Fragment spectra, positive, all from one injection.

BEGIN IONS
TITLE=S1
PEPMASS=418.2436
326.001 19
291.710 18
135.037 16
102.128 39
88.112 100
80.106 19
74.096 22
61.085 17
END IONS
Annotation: Small ions: 88.112 C5H14N+, 74.096 C4H12N+. No formula scored well. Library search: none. The spectrum may be mixed. RT = 1180 s CE 30.

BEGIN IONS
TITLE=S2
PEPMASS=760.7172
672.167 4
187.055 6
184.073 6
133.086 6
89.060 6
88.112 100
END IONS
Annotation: Small ions: 133.086 C6H13O3+, 89.060 C4H9O2+, 88.112 C5H14N+. No formula scored well. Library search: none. RT = 1178 s CE 30.

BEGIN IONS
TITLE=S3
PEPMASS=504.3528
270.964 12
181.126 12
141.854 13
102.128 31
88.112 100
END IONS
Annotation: Small ions: 102.128 C6H16N+, 88.112 C5H14N+. No formula scored well. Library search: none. RT = 1189 s CE 30.

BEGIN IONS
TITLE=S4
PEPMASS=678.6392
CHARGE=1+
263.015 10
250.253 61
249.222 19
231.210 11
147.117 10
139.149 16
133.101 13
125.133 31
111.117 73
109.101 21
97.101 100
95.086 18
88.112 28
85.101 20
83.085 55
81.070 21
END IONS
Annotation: Ion formula probably C43H84NO4+. RT = 1187 s CE 30.
Assigned peaks: 81.070 C6H9+ | 83.085 C6H11+ | 85.101 C6H13+ | 88.112 C5H14N+ | 95.086 C7H11+ | 97.101 C7H13+ | 109.101 C8H13+ | 111.117 C8H15+ | 125.133 C9H17+ | 133.101 C10H13+ | 147.117 C11H15+ | 231.210 C17H27+ | 249.222 C17H29O+

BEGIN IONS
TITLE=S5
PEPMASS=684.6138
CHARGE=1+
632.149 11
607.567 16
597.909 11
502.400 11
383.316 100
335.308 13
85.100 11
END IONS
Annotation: C41H82NO6+; most likely C41H78O6 as [M+NH4]+. No structure assigned. RT = 1180 s CE 30.
Assigned peaks: 85.100 C6H13+ | 383.316 C23H43O4+

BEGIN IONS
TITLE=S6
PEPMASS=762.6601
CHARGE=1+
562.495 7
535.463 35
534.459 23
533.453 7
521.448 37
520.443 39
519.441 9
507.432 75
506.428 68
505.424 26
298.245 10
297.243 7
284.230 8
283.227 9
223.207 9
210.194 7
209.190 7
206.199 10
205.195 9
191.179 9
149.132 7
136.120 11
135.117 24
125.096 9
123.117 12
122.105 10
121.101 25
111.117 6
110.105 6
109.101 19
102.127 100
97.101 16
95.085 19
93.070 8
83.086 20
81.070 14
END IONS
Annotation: Composition C47H88NO6+; not identified further. RT = 1185 s CE 30.

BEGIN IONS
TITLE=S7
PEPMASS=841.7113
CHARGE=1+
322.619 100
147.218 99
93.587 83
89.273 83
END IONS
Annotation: Composition C53H94NO6+; not identified further. What was isolated is the M+1 isotope of that ion. RT = 1189 s CE 30.

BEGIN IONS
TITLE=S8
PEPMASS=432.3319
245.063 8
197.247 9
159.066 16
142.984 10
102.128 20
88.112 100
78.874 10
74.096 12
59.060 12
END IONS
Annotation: Ion formula probably C23H46NO6+. The call may need more than this one scan. The spectrum may be mixed. RT = 1189 s CE 30.
Assigned peaks: 159.066 C7H11O4+

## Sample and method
Acquired on: Thermo Orbitrap ID-X Tribrid
Method: positive mode lipidomics, C18
Run type: pooled QC
Run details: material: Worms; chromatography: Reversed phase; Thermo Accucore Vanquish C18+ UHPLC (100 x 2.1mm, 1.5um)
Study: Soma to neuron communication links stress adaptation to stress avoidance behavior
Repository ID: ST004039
